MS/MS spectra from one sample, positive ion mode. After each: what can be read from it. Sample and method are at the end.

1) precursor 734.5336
<peak mz="414.295" i="100"/>
<peak mz="339.267" i="44"/> (C24H35O+)
<peak mz="201.164" i="44"/> (C15H21+)
<peak mz="215.179" i="35"/> (C16H23+)
<peak mz="415.300" i="33"/>
<peak mz="175.145" i="21"/>
<peak mz="184.070" i="19"/>
<peak mz="321.250" i="14"/>
<peak mz="200.949" i="13"/>
<peak mz="322.258" i="11"/> (C16H36NO5+)
<peak mz="161.135" i="11"/>
<peak mz="158.079" i="10"/> (C7H12NO3+)
<peak mz="159.113" i="10"/>
<peak mz="149.134" i="10"/>
<peak mz="243.210" i="10"/> (C18H27+)
<peak mz="304.182" i="10"/>
<peak mz="177.123" i="9"/>
<peak mz="189.157" i="9"/>
<peak mz="303.234" i="8"/>
<peak mz="238.147" i="8"/>
<peak mz="243.178" i="8"/>
<peak mz="340.272" i="7"/>
ID: Tentative composition C46H72NO6+. Confidence 0.80. Observed at 8.4 min.
Chance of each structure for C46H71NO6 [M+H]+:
0.34 CCC=CCC=CCC=CCC=CCC=CCCCC(=O)OC1CCC2(C)C(CCC3C2CC(O)C2(C)C(C(C)CCC(=O)NCC(=O)O)CCC32)C1
0.66 none of these

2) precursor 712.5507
<peak mz="414.296" i="100"/>
<peak mz="201.164" i="45"/> (C15H21+)
<peak mz="339.267" i="42"/> (C24H35O+)
<peak mz="415.306" i="30"/> (C23H43O6+)
<peak mz="321.255" i="22"/> (C24H33+)
<peak mz="215.181" i="21"/>
<peak mz="161.132" i="19"/> (C12H17+)
<peak mz="177.122" i="16"/>
<peak mz="158.081" i="15"/> (C7H12NO3+)
<peak mz="709.529" i="15"/>
<peak mz="175.146" i="15"/> (C13H19+)
<peak mz="278.178" i="13"/>
<peak mz="147.115" i="13"/> (C11H15+)
<peak mz="200.952" i="13"/>
<peak mz="213.161" i="12"/>
<peak mz="243.212" i="11"/> (C18H27+)
<peak mz="238.142" i="10"/> (C13H20NO3+)
<peak mz="135.116" i="10"/> (C10H15+)
<peak mz="185.129" i="9"/>
<peak mz="121.104" i="9"/>
<peak mz="216.929" i="9"/>
<peak mz="189.165" i="9"/>
ID: Tentative composition C44H74NO6+. Confidence 0.52. Observed at 8.7 min.
Chance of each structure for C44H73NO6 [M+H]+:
0.30 CCCCCC=CCC=CCCCCCCCC(=O)OC1CCC2(C)C(CCC3C2CC(O)C2(C)C(C(C)CCC(=O)NCC(=O)O)CCC32)C1
0.70 none of these

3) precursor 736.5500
<peak mz="414.296" i="100"/>
<peak mz="734.541" i="35"/>
<peak mz="321.260" i="31"/> (C24H33+)
<peak mz="200.950" i="30"/>
<peak mz="415.283" i="26"/> (C26H39O4+)
<peak mz="339.259" i="23"/>
<peak mz="226.945" i="22"/>
<peak mz="201.165" i="22"/> (C15H21+)
<peak mz="175.146" i="21"/>
<peak mz="561.483" i="21"/> (C36H65O4+)
<peak mz="736.547" i="21"/>
<peak mz="215.172" i="20"/>
<peak mz="184.076" i="19"/> (C12H10NO+)
<peak mz="454.300" i="15"/>
<peak mz="177.133" i="15"/>
<peak mz="252.152" i="13"/>
<peak mz="158.965" i="12"/>
<peak mz="158.081" i="12"/> (C7H12NO3+)
<peak mz="210.116" i="12"/>
<peak mz="255.212" i="11"/> (C19H27+)
<peak mz="336.924" i="11"/>
<peak mz="149.131" i="11"/> (C11H17+)
ID: C46H74NO6+; most likely C46H73NO6 as [M+H]+. No structure assigned. Likely class: Steroids and steroid derivatives. This scan alone may not settle the call. Confidence 0.84. Observed at 8.6 min.
Chance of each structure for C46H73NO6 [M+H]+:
0.43 CCC=CCC=CCC=CCC=CCCCCCCC(=O)OC1CCC2(C)C(CCC3C2CC(O)C2(C)C(C(C)CCC(=O)NCC(=O)O)CCC32)C1
0.03 CCC=CCC=CCC=CCC=CCCCCCCC(=O)OC1CCC2(C)C(C1)CC(O)C1C2CCC2(C)C(C(C)CCC(=O)NCC(=O)O)CCC12 (in silico)
0.54 none of these

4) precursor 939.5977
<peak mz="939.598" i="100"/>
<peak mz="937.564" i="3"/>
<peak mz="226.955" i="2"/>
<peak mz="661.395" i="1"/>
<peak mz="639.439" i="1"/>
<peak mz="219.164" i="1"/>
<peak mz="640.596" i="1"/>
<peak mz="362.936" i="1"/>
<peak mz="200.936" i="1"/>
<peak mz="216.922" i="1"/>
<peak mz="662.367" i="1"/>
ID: Tentative composition C51H88O13P+. This scan alone may not settle the call. Observed at 8.6 min.

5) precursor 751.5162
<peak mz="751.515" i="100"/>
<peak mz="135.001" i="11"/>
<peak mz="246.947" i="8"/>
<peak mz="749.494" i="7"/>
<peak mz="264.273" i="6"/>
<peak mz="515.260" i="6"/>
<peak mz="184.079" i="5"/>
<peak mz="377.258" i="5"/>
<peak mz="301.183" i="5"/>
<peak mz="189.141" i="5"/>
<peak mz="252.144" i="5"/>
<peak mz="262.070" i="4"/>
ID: Tentative composition C38H76N2O10P+. This scan alone may not settle the call. Observed at 6.8 min.

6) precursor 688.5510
<peak mz="414.299" i="100"/> (C26H40NO3+)
<peak mz="339.266" i="67"/> (C24H35O+)
<peak mz="201.161" i="59"/>
<peak mz="321.256" i="36"/> (C24H33+)
<peak mz="415.303" i="35"/>
<peak mz="189.167" i="24"/>
<peak mz="215.179" i="23"/> (C16H23+)
<peak mz="202.167" i="22"/>
<peak mz="226.946" i="21"/>
<peak mz="175.146" i="20"/>
<peak mz="158.080" i="15"/> (C7H12NO3+)
<peak mz="177.126" i="15"/> (C12H17O+)
<peak mz="252.163" i="14"/>
<peak mz="229.155" i="13"/>
<peak mz="158.963" i="13"/>
<peak mz="199.151" i="13"/>
<peak mz="189.127" i="12"/> (C13H17O+)
<peak mz="216.923" i="11"/>
<peak mz="225.157" i="11"/>
<peak mz="257.186" i="11"/>
<peak mz="258.187" i="10"/>
<peak mz="201.123" i="10"/>
ID: C42H74NO6+; most likely C42H73NO6 as [M+H]+. No structure assigned. Likely class: Steroids and steroid derivatives. Confidence 0.87. Observed at 9.0 min.
Chance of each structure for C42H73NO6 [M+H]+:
0.14 CCCCCCCCCCCCCCCC(=O)OC1CCC2(C)C(C1)CC(O)C1C2CCC2(C)C(C(C)CCC(=O)NCC(=O)O)CCC12 (in silico)
0.07 CCCCCCCCCCCCCCCC(=O)OC1CC2CC(O)CCC2(C)C2CCC3(C)C(C(C)CCC(=O)NCC(=O)O)CCC3C12 (in silico)
0.06 CCCCCCCCCCCCCCCC(=O)OC1CCC2(C)C(CCC3C2CC(O)C2(C)C(C(C)CCC(=O)NCC(=O)O)CCC32)C1
0.73 none of these

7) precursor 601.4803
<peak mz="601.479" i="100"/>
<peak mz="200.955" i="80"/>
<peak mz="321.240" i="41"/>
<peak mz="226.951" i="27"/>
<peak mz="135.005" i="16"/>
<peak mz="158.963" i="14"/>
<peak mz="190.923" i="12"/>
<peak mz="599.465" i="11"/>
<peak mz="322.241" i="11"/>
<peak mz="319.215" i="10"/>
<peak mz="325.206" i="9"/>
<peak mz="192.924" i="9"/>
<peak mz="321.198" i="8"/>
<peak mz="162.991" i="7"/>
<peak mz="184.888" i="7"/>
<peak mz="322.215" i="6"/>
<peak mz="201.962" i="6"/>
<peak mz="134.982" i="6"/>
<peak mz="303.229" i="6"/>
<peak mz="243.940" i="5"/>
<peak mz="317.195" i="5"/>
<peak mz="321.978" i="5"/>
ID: Tentative composition C36H66NaO5+. This scan alone may not settle the call. Observed at 8.9 min.

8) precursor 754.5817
<peak mz="276.267" i="100"/> (C19H34N+)
<peak mz="280.263" i="43"/> (C18H34NO+)
<peak mz="376.318" i="23"/> (C24H42NO2+)
<peak mz="556.508" i="23"/> (C37H66NO2+)
<peak mz="476.273" i="19"/>
<peak mz="538.502" i="19"/>
<peak mz="277.272" i="17"/>
<peak mz="394.327" i="16"/>
<peak mz="259.241" i="15"/> (C19H31+)
<peak mz="294.271" i="13"/>
<peak mz="510.495" i="13"/>
<peak mz="184.070" i="13"/>
<peak mz="470.294" i="10"/>
<peak mz="574.528" i="9"/>
<peak mz="276.209" i="9"/>
<peak mz="539.502" i="8"/> (C34H67O4+)
<peak mz="226.951" i="8"/>
<peak mz="477.261" i="7"/>
<peak mz="752.535" i="7"/>
<peak mz="526.503" i="7"/>
<peak mz="557.515" i="7"/> (C34H69O5+)
<peak mz="158.961" i="7"/>
ID: C43H80NO9+; most likely C43H79NO9 as [M+H]+. No structure assigned. Confidence 0.93. Observed at 8.7 min.

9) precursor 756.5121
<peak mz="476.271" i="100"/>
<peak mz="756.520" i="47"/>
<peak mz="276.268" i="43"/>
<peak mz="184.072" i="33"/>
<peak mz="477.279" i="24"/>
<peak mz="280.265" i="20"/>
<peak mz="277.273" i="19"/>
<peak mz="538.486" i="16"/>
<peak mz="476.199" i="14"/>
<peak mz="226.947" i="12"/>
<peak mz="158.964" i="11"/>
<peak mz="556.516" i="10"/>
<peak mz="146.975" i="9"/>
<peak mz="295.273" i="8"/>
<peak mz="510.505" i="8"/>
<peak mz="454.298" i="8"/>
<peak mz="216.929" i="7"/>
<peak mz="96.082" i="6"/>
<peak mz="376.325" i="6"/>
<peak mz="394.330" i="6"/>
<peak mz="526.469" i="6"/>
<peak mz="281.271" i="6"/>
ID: Tentative composition C41H75NO9P+. This scan alone may not settle the call. Observed at 8.8 min.

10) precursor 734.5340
<peak mz="454.292" i="100"/>
<peak mz="734.532" i="65"/> (C44H73NNaO6+ (precursor))
<peak mz="455.295" i="25"/>
<peak mz="436.286" i="6"/> (C28H38NO3+)
<peak mz="456.286" i="3"/>
<peak mz="200.954" i="3"/>
<peak mz="379.255" i="2"/>
<peak mz="184.072" i="2"/>
<peak mz="226.952" i="2"/>
<peak mz="437.288" i="2"/>
<peak mz="158.966" i="2"/>
<peak mz="98.022" i="2"/>
<peak mz="326.898" i="1"/>
<peak mz="660.505" i="1"/>
<peak mz="659.500" i="1"/>
<peak mz="276.273" i="1"/>
<peak mz="303.227" i="1"/>
ID: [M+Na]+ of C44H73NO6; a weak lead is CCCCCC=CCC=CCCCCCCCC(=O)OC1CCC2(C)C(CCC3C2CC(O)C2(C)C(C(C)CCC(=O)NCC(=O)O)CCC32)C1 or something close to it. Likely class: Steroids and steroid derivatives. Confidence 0.69. Observed at 8.7 min.
Chance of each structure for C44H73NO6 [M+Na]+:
0.69 CCCCCC=CCC=CCCCCCCCC(=O)OC1CCC2(C)C(CCC3C2CC(O)C2(C)C(C(C)CCC(=O)NCC(=O)O)CCC32)C1
0.04 CCCCCC=CCC=CCCCCCCCC(=O)OC1CC2C(CCC3CC(O)CCC32C)C2CCC(C(C)CCC(=O)NCC(=O)O)C12C (in silico)
0.27 none of these

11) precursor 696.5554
<peak mz="414.303" i="100"/> (C26H40NO3+)
<peak mz="201.163" i="55"/> (C15H21+)
<peak mz="339.270" i="52"/> (C24H35O+)
<peak mz="158.083" i="41"/>
<peak mz="415.290" i="39"/>
<peak mz="215.178" i="34"/> (C16H23+)
<peak mz="226.952" i="27"/>
<peak mz="321.263" i="22"/> (C17H37O5+)
<peak mz="202.166" i="21"/>
<peak mz="189.166" i="20"/>
<peak mz="238.145" i="19"/> (C13H20NO3+)
<peak mz="175.113" i="17"/>
<peak mz="147.112" i="16"/>
<peak mz="135.114" i="15"/>
<peak mz="227.184" i="15"/>
<peak mz="332.213" i="14"/>
<peak mz="158.959" i="13"/>
<peak mz="252.154" i="13"/>
<peak mz="304.193" i="13"/>
<peak mz="177.129" i="13"/>
<peak mz="185.134" i="11"/> (C14H17+)
<peak mz="340.268" i="11"/>
ID: Tentative composition C44H74NO5+. Another ion of the same compound would help confirm this. Confidence 0.67. Observed at 9.0 min.

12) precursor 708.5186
<peak mz="454.289" i="100"/> (C26H41NNaO4+)
<peak mz="708.513" i="90"/> (C42H71NNaO6+ (precursor))
<peak mz="455.293" i="24"/>
<peak mz="200.949" i="11"/>
<peak mz="436.285" i="6"/> (C26H39NNaO3+)
<peak mz="98.025" i="4"/> (C4H4NO2+)
<peak mz="634.475" i="4"/>
<peak mz="379.268" i="3"/>
<peak mz="226.960" i="3"/>
<peak mz="437.296" i="3"/>
<peak mz="378.902" i="2"/>
<peak mz="456.288" i="2"/>
<peak mz="216.929" i="2"/>
<peak mz="455.141" i="2"/>
<peak mz="175.151" i="2"/>
<peak mz="242.840" i="2"/>
<peak mz="389.211" i="1"/>
<peak mz="307.198" i="1"/>
<peak mz="198.099" i="1"/>
<peak mz="378.280" i="1"/>
<peak mz="158.966" i="1"/>
<peak mz="430.911" i="1"/>
ID: [M+Na]+ of C42H71NO6; a weak lead is CCCCCCC=CCCCCCCCC(=O)OC1CCC2(C)C(CCC3C2CC(O)C2(C)C(C(C)CCC(=O)NCC(=O)O)CCC32)C1 or something close to it. Likely class: Steroids and steroid derivatives. Confidence 0.67. Observed at 8.6 min.
Chance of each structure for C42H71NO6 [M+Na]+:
0.67 CCCCCCC=CCCCCCCCC(=O)OC1CCC2(C)C(CCC3C2CC(O)C2(C)C(C(C)CCC(=O)NCC(=O)O)CCC32)C1
0.03 CCCCCCC=CCCCCCCCC(=O)OC1CC2C(CCC3CC(O)CCC32C)C2CCC(C(C)CCC(=O)NCC(=O)O)C12C (in silico)
0.30 none of these

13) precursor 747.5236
<peak mz="747.523" i="100"/> (C39H76N2O9P+ (precursor))
<peak mz="184.072" i="5"/> (C5H15NO4P+)
<peak mz="200.949" i="3"/>
<peak mz="745.513" i="2"/>
<peak mz="336.932" i="1"/>
<peak mz="255.168" i="1"/> (C13H23N2O3+)
<peak mz="329.238" i="1"/>
<peak mz="307.195" i="1"/>
<peak mz="472.298" i="1"/>
<peak mz="260.941" i="1"/>
<peak mz="134.999" i="1"/>
<peak mz="247.023" i="1"/> (C12H7O6+)
<peak mz="245.215" i="1"/>
ID: Tentative composition C39H76N2O9P+. Observed at 8.0 min.

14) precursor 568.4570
<peak mz="368.349" i="100"/> (C23H46NO2+)
<peak mz="311.293" i="49"/> (C20H39O2+)
<peak mz="102.093" i="36"/>
<peak mz="123.116" i="16"/> (C9H15+)
<peak mz="369.330" i="15"/>
<peak mz="369.361" i="14"/>
<peak mz="226.950" i="13"/>
<peak mz="312.273" i="11"/>
<peak mz="566.333" i="9"/>
<peak mz="395.369" i="7"/>
<peak mz="565.375" i="7"/>
<peak mz="370.360" i="7"/>
<peak mz="181.089" i="6"/>
<peak mz="124.993" i="6"/>
ID: C33H62NO6+; most likely C33H61NO6 as [M+H]+. No structure assigned. Confidence 0.85. Observed at 6.8 min.
Chance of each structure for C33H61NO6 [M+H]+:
0.22 CCCCCCCCCCCCCCCCCC(=O)OCCN1C(C)(C)CC(OC(=O)CCC(=O)O)CC1(C)C (in silico)
0.78 none of these

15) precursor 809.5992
<peak mz="184.072" i="100"/> (C5H15NO4P+)
<peak mz="200.954" i="17"/>
<peak mz="226.950" i="15"/>
<peak mz="146.976" i="12"/>
<peak mz="626.568" i="8"/>
<peak mz="336.925" i="7"/>
<peak mz="336.874" i="6"/>
<peak mz="750.500" i="5"/>
<peak mz="750.573" i="5"/>
<peak mz="627.585" i="5"/>
<peak mz="208.007" i="4"/>
<peak mz="809.588" i="4"/>
<peak mz="134.999" i="4"/>
<peak mz="124.995" i="4"/>
<peak mz="749.443" i="4"/>
<peak mz="218.930" i="3"/>
<peak mz="345.005" i="3"/>
<peak mz="216.922" i="3"/>
<peak mz="384.176" i="3"/>
<peak mz="310.914" i="3"/>
<peak mz="244.971" i="3"/>
<peak mz="751.554" i="3"/>
ID: Probably PC 34:1;O2, C42H82NO10P, as [M+NH4]+. Confidence 0.89. Observed at 8.6 min.

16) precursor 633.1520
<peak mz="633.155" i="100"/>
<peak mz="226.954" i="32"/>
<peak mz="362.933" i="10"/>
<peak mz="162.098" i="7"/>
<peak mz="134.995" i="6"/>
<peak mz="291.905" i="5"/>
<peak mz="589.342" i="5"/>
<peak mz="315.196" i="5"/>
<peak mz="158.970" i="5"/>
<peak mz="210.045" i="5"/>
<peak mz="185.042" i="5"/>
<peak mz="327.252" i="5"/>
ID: Likely siloxane background ion. This scan alone may not settle the call. Confidence 0.88. Observed at 8.2 min.

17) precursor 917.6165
<peak mz="415.174" i="100"/> (C23H27O7+)
<peak mz="527.301" i="89"/> (C31H43O7+)
<peak mz="471.236" i="80"/> (C27H35O7+)
<peak mz="472.237" i="36"/>
<peak mz="528.305" i="33"/>
<peak mz="416.177" i="30"/>
<peak mz="675.355" i="21"/> (C40H51O9+)
<peak mz="619.274" i="21"/>
<peak mz="581.239" i="20"/> (C32H37O10+)
<peak mz="259.169" i="18"/> (C17H23O2+)
<peak mz="415.114" i="18"/>
<peak mz="637.296" i="17"/> (C36H45O10+)
<peak mz="563.227" i="16"/> (C32H35O9+)
<peak mz="731.408" i="16"/> (C44H59O9+)
<peak mz="158.961" i="15"/>
<peak mz="781.528" i="14"/> (C47H73O9+)
<peak mz="563.198" i="14"/>
<peak mz="226.944" i="12"/>
<peak mz="476.272" i="11"/>
<peak mz="583.365" i="10"/> (C35H51O7+)
<peak mz="320.863" i="10"/>
<peak mz="200.945" i="10"/>
ID: [M+H]+ of C56H84O10; best candidate, uncertain: CC(C)(C)c1cc(CCC(=O)OCC(CO)(COC(=O)CCc2cc(C(C)(C)C)c(O)c(C(C)(C)C)c2)COC(=O)CCc2cc(C(C)(C)C)c(O)c(C(C)(C)C)c2)cc(C(C)(C)C)c1O. This scan alone may not settle the call. Confidence 0.64. Observed at 8.6 min.
Chance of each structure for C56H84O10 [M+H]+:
0.64 CC(C)(C)c1cc(CCC(=O)OCC(CO)(COC(=O)CCc2cc(C(C)(C)C)c(O)c(C(C)(C)C)c2)COC(=O)CCc2cc(C(C)(C)C)c(O)c(C(C)(C)C)c2)cc(C(C)(C)C)c1O
0.36 none of these

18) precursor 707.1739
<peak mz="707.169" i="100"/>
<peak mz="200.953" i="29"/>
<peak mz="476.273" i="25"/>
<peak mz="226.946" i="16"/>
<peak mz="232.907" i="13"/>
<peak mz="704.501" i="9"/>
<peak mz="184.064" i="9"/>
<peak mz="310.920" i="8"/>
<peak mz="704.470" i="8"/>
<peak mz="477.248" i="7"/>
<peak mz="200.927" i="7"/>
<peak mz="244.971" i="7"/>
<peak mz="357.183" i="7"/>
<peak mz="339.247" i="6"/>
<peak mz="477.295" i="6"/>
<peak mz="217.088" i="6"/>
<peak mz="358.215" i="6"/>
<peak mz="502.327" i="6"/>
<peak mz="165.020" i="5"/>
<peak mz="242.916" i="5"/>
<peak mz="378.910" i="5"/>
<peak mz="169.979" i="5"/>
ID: Likely siloxane background ion. This scan alone may not settle the call. Confidence 0.89. Observed at 8.6 min.

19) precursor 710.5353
<peak mz="454.293" i="100"/> (C26H41NNaO4+)
<peak mz="710.536" i="82"/> (C42H73NNaO6+ (precursor))
<peak mz="455.293" i="29"/>
<peak mz="456.297" i="7"/>
<peak mz="200.953" i="7"/>
<peak mz="436.279" i="4"/>
<peak mz="635.508" i="4"/>
<peak mz="454.170" i="3"/>
<peak mz="437.278" i="3"/>
<peak mz="379.251" i="2"/>
<peak mz="98.025" i="2"/>
<peak mz="456.248" i="2"/>
<peak mz="226.952" i="1"/>
<peak mz="414.290" i="1"/>
<peak mz="215.181" i="1"/>
<peak mz="244.975" i="1"/>
<peak mz="636.497" i="1"/>
ID: C42H73NNaO6+; most likely C42H73NO6 as [M+Na]+. No structure assigned. Likely class: Steroids and steroid derivatives. This scan alone may not settle the call. Confidence 0.86. Observed at 9.0 min.
Chance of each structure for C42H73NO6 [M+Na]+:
0.29 CCCCCCCCCCCCCCCC(=O)OC1CCC2(C)C(CCC3C2CC(O)C2(C)C(C(C)CCC(=O)NCC(=O)O)CCC32)C1
0.08 CCCCCCCCCCCCCCCC(=O)OC1CCC2(C)C(C1)CC(O)C1C2CCC2(C)C(C(C)CCC(=O)NCC(=O)O)CCC12 (in silico)
0.03 CCCCCCCCCCCCCCCC(=O)OC1CC2CC(O)CCC2(C)C2CCC3(C)C(C(C)CCC(=O)NCC(=O)O)CCC3C12 (in silico)
0.60 none of these

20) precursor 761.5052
<peak mz="761.500" i="100"/> (C39H74N2O10P+ (precursor))
<peak mz="184.073" i="93"/> (C5H15NO4P+)
<peak mz="184.032" i="8"/>
<peak mz="347.186" i="6"/>
<peak mz="308.293" i="6"/> (C20H38NO+)
<peak mz="414.308" i="5"/>
<peak mz="185.073" i="5"/>
<peak mz="493.256" i="4"/> (C23H42O9P+)
<peak mz="452.171" i="4"/> (C18H31NO10P+)
<peak mz="290.943" i="4"/>
<peak mz="299.186" i="4"/>
<peak mz="759.325" i="4"/>
<peak mz="321.969" i="4"/>
<peak mz="566.379" i="4"/> (C28H57NO8P+)
<peak mz="759.432" i="4"/>
<peak mz="133.986" i="4"/>
<peak mz="281.262" i="4"/>
<peak mz="428.820" i="4"/>
<peak mz="584.405" i="4"/>
<peak mz="174.057" i="4"/>
ID: A weak lead: PS 33:3, C39H70NO10P, [M+NH4]+. Confidence 0.68. Observed at 7.1 min.

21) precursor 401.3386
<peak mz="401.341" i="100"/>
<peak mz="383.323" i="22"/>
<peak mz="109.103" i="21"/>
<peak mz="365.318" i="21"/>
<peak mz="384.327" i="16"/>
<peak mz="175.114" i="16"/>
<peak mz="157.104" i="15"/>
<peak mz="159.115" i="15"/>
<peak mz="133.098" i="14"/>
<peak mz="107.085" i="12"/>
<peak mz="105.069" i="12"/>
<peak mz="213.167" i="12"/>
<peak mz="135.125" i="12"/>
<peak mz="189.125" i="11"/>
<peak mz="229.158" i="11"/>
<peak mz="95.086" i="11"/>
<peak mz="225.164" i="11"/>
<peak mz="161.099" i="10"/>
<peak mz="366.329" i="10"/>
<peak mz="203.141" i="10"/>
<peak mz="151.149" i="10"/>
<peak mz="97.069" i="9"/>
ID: Ion formula C27H45O2+; adduct and structure open. Observed at 8.0 min.

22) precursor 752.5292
<peak mz="454.288" i="100"/>
<peak mz="752.540" i="16"/> (C41H80KNO6P+ (precursor))
<peak mz="455.293" i="9"/>
<peak mz="200.947" i="7"/>
<peak mz="226.950" i="6"/> (C6H5KO5P+)
<peak mz="216.921" i="5"/>
<peak mz="184.077" i="5"/>
<peak mz="270.987" i="5"/>
<peak mz="413.235" i="4"/>
<peak mz="454.174" i="4"/>
<peak mz="129.049" i="4"/>
<peak mz="470.283" i="4"/>
<peak mz="414.288" i="4"/>
<peak mz="436.283" i="4"/>
<peak mz="350.137" i="3"/>
<peak mz="360.348" i="3"/>
<peak mz="452.302" i="3"/>
<peak mz="138.908" i="3"/>
<peak mz="378.836" i="3"/>
<peak mz="361.311" i="3"/>
<peak mz="415.202" i="3"/>
<peak mz="314.254" i="3"/>
ID: Tentative composition C41H80KNO6P+. Another ion of the same compound would help confirm this. Confidence 0.77. Observed at 8.4 min.

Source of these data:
Source given for the study: animalia
Mass spectrometer: maXis
Preparation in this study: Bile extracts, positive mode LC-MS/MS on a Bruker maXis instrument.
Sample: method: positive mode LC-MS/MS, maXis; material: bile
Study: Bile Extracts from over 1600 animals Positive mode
Tags: Bile Acids, Animals, Bile Salts
